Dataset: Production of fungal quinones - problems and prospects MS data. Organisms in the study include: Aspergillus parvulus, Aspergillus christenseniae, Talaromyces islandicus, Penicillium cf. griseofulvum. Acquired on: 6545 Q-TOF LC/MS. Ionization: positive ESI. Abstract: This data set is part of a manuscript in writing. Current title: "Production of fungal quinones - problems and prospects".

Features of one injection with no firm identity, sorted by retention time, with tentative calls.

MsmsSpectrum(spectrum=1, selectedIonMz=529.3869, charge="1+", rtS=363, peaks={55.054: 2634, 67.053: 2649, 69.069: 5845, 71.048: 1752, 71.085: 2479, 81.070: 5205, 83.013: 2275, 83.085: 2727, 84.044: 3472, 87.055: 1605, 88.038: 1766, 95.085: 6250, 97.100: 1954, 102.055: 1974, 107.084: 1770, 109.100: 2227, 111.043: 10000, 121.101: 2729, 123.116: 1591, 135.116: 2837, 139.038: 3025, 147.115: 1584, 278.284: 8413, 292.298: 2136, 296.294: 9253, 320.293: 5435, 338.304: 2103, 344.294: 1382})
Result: By mass alone: 135.116 C10H15+, 123.116 C9H15+, 121.101 C9H13+, 102.055 C4H8NO2+, 97.100 C7H13+, 95.085 C7H11+, 88.038 C3H6NO2+, 87.055 C3H7N2O+, 84.044 C4H6NO+, 83.085 C6H11+, 83.013 C4H3O2+, 81.070 C6H9+, 71.085 C5H11+, 69.069 C5H9+, 67.053 C5H7+, 55.054 C4H7+. Commonly read as 84.044 (glutamate or glutamine fragment), though other structures fit. Formula candidates: C28H53N2O7+ (100% of fragment height). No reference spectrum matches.

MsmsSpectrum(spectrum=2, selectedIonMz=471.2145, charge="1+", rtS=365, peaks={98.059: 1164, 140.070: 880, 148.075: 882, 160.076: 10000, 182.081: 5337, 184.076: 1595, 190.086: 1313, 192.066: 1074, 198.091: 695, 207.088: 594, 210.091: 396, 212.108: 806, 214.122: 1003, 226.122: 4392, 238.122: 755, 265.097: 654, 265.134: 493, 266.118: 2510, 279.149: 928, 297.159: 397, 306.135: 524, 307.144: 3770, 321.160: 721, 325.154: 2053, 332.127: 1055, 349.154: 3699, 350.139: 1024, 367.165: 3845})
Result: Mass differences fit C6H10O4 to 325.154. Formula candidates: C25H31N2O7+ (100% of fragment height). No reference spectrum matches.

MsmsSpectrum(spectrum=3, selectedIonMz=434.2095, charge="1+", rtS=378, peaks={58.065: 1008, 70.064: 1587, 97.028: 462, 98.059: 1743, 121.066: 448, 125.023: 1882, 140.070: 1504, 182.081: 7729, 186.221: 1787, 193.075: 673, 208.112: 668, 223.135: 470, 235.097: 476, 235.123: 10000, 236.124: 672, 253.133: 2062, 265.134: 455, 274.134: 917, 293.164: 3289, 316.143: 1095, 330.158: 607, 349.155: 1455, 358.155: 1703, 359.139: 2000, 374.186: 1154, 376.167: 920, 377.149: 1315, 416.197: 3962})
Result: Ion formula probably C25H28N3O4+. (p = 0.75).
Assigned peaks: 58.065: C3H8N+ | 70.064: C4H8N+ | 97.028: C5H5O2+ | 98.059: C5H8NO+ | 125.023: C6H5O3+ | 140.070: C7H10NO2+ | 182.081: C9H12NO3+ | 193.075: C13H9N2+ | 208.112: C15H14N+ | 235.097: C13H15O4+ | 235.123: C16H15N2+ | 253.133: C16H17N2O+ | 265.134: C17H17N2O+ | 274.134: C18H16N3+ | 293.164: C19H21N2O+ | 316.143: C20H18N3O+ | 330.158: C21H20N3O+ | 349.155: C21H21N2O3+ (C4H7NO lost) | 358.155: C22H20N3O2+ (C3H8O2 lost) | 359.139: C22H19N2O3+ (C3H9NO lost) | 374.186: C23H24N3O2+ (C2H4O2 lost) | 377.149: C22H21N2O4+ (C3H7N lost) | 416.197: C25H26N3O3+ (H2O lost)

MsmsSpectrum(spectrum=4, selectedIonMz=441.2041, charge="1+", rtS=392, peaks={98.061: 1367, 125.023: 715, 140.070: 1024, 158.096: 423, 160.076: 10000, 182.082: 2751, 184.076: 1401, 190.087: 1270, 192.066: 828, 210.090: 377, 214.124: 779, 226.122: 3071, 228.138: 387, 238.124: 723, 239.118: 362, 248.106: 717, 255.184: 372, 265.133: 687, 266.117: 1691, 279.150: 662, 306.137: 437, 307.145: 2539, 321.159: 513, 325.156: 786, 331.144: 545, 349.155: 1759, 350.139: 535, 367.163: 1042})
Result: Ion C24H29N2O6+, likely [M+H]+ of C24H28N2O6; structure open. (p = 0.83).
Assigned peaks: 98.061: C5H8NO+ | 125.023: C6H5O3+ | 140.070: C7H10NO2+ | 158.096: C11H12N+ | 160.076: C10H10NO+ | 182.082: C9H12NO3+ | 184.076: C12H10NO+ | 192.066: C10H10NO3+ | 226.122: C15H16NO+ | 248.106: C17H14NO+ | 265.133: C17H17N2O+ | 266.117: C17H16NO2+ | 279.150: C18H19N2O+ | 307.145: C19H19N2O2+ | 321.159: C20H21N2O2+ | 325.156: C19H21N2O3+ | 331.144: C21H19N2O2+ | 349.155: C21H21N2O3+ (C3H8O3 lost) | 350.139: C21H20NO4+ (C3H9NO2 lost) | 367.163: C21H23N2O4+ (C3H6O2 lost)

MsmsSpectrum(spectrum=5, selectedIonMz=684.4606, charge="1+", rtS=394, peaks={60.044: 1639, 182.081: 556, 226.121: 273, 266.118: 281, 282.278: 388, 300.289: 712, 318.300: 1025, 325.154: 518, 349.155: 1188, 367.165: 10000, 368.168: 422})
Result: By mass alone: 60.044 C2H6NO+. Formula candidates: C37H67NO8P+ (97% of fragment height); C35H68NNaO8P+ (97% of fragment height). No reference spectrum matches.

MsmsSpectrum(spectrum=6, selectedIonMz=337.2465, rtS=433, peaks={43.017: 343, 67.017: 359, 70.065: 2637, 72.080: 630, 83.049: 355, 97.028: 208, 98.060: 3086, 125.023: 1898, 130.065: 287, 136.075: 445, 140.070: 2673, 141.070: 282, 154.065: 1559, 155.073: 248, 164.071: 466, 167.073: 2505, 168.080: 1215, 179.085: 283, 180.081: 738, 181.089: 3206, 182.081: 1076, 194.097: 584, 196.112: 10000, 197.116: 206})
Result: By mass alone: 72.080 C4H10N+, 70.065 C4H8N+. Commonly read as 70.065 (proline immonium), though other structures fit. No confident formula. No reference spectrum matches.

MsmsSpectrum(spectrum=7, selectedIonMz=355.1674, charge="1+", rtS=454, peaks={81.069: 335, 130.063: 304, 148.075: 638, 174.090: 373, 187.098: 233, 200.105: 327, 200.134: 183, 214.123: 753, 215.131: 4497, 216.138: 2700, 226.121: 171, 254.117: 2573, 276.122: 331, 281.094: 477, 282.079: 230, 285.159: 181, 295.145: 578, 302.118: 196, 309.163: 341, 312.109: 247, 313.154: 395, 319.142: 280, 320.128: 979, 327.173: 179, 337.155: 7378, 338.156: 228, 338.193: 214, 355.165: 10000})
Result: [M+H]+ of C20H22N2O4; best candidate, uncertain: Asperorydine H, CNc1cccc2c1C(=O)C1C3C(O)=C(C(C)=O)C(=O)N3C(C)(C)C1C2. (p = 0.63).
Assigned peaks: 81.069: C6H9+ | 148.075: C9H10NO+ | 174.090: C11H12NO+ | 214.123: C14H16NO+ | 215.131: C14H17NO+• | 216.138: C14H18NO+ | 254.117: C16H16NO2+ | 276.122: C15H18NO4+ (C5H5N lost) | 295.145: C18H19N2O2+ (C2H4O2 lost) | 313.154: C18H21N2O3+ (C2H2O lost) | 320.128: C20H18NO3+ (H2O + NH3 lost) | 337.155: C20H21N2O3+ (H2O lost) | 355.165: C20H23N2O4+ precursor
Ranked candidates for C20H22N2O4 [M+H]+: Asperorydine H, CNc1cccc2c1C(=O)C1C3C(O)=C(C(C)=O)C(=O)N3C(C)(C)C1C2: 0.63 | none of these: 0.37

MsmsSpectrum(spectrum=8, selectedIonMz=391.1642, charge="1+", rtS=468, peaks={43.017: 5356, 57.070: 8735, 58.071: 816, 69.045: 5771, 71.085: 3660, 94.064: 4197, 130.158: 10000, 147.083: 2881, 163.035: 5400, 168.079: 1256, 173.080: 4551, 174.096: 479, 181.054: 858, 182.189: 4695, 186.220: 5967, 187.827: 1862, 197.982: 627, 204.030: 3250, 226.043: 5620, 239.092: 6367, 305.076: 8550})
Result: Ion C21H24N2NaO4+, likely [M+Na]+ of C21H24N2O4; structure open. This ion alone may not settle the call. (p = 0.85).
Assigned peaks: 43.017: C2H3O+ | 57.070: C4H9+ | 69.045: C3H5N2+ | 71.085: C5H11+ | 94.064: C6H8N+ | 168.079: C12H10N+ | 173.080: C8H13O4+ | 204.030: C10H6NO4+ | 305.076: C17H14NaO4+ (C4H10N2 lost)

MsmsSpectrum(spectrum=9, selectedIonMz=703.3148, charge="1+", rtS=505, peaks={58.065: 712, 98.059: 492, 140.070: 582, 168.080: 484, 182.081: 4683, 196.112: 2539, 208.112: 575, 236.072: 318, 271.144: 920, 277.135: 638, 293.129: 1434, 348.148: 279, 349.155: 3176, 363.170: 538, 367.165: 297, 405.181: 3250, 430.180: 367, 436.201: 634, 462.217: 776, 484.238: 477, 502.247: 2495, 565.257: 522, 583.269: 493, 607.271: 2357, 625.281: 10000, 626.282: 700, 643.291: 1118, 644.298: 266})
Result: Mass differences fit C2H4O2 to 643.291. By mass alone: 58.065 C3H8N+. No confident formula. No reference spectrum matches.

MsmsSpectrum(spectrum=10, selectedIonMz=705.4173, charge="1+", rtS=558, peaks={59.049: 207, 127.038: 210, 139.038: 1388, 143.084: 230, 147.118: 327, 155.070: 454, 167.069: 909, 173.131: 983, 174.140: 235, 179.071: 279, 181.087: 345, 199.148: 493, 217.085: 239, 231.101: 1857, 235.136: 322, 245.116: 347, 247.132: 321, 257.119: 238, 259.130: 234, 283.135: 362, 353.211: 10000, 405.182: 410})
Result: Ion formula probably C46H57O6+. This ion alone may not settle the call. (p = 0.54).
Assigned peaks: 139.038: C7H7O3+ | 155.070: C8H11O3+ | 167.069: C9H11O3+ | 173.131: C13H17+ | 199.148: C15H19+ | 231.101: C14H15O3+ | 353.211: C23H29O3+ | 405.182: C29H25O2+

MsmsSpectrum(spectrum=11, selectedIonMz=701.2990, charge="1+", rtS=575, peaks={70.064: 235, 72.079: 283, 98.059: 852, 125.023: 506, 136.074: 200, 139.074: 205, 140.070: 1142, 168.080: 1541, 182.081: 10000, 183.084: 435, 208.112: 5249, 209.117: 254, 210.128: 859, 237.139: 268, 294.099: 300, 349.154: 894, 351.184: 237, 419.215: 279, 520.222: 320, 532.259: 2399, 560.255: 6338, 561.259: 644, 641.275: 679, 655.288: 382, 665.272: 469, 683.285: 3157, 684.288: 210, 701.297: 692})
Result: Mass differences fit H2O to 683.285. Formula candidates: C32H49N2O13S+ (100% of fragment height). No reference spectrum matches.

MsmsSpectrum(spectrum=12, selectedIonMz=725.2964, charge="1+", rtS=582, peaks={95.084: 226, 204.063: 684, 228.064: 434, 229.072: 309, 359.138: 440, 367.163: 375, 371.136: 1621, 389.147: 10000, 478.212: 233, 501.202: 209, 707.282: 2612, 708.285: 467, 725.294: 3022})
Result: Mass differences fit H2O to 707.282. Formula candidates: C37H45N2O13+ (97% of fragment height). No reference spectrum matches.

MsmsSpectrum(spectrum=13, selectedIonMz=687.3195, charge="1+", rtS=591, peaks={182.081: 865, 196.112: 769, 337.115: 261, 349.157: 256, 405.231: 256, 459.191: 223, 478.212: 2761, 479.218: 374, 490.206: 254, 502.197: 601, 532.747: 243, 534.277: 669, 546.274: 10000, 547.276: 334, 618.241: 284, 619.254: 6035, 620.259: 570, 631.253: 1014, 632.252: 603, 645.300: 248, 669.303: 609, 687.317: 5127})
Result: Mass differences fit C4H8 to 631.253, C5H8 to 619.254. No confident formula. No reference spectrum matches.

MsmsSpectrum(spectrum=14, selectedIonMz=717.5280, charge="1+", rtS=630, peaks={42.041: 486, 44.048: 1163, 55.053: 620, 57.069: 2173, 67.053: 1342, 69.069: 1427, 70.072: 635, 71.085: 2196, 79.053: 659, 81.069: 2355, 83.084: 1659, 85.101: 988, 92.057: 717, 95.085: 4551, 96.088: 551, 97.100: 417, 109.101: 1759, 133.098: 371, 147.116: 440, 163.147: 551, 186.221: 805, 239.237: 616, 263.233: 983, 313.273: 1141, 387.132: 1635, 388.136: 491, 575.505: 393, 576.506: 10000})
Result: Likely the lipid PE 34:2 (C39H74NO8P, [M+H]+). What was isolated is the M+1 isotope of that ion. (p = 0.74)

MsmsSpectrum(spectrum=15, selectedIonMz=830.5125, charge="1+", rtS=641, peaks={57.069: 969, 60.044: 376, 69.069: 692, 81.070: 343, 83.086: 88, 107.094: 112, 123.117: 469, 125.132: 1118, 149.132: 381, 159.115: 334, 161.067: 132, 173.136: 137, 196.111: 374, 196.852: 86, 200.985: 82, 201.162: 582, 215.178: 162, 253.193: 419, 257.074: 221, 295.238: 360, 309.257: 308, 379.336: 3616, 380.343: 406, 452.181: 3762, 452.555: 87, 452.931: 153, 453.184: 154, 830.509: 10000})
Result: By mass alone: 149.132 C11H17+, 125.132 C9H17+, 123.117 C9H15+, 81.070 C6H9+, 69.069 C5H9+, 60.044 C2H6NO+, 57.069 C4H9+. No confident formula. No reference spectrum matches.

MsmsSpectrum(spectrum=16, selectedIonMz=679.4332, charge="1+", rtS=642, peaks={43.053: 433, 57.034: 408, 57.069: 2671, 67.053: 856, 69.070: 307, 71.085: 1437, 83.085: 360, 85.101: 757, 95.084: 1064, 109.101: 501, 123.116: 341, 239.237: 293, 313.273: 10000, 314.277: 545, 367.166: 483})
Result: By mass alone: 109.101 C8H13+, 85.101 C6H13+, 71.085 C5H11+, 57.069 C4H9+. Formula candidates: C34H63O13+ (83% of fragment height). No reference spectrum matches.

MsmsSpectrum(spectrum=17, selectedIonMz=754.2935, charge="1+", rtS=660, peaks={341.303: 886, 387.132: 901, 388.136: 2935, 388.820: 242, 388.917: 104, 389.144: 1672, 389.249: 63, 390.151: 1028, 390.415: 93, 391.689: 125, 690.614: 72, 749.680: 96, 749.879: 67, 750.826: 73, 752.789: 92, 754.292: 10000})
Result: Formula candidates: C30H53KNO18+ (72% of fragment height). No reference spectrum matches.

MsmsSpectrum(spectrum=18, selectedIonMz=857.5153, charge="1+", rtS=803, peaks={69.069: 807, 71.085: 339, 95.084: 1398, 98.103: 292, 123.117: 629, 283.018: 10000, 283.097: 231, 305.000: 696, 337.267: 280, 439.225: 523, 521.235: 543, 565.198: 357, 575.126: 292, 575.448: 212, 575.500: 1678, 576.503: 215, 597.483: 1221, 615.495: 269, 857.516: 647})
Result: Ion C43H79NaO13P+, likely [M+Na]+ of C43H79O13P; structure open. Likely class: Glycerophospholipids. This scan alone may not settle the call. (p = 0.88).
Assigned peaks: 69.069: C5H9+ | 123.117: C9H15+ | 283.018: C6H13NaO9P+ | 857.516: C43H79NaO13P+ precursor
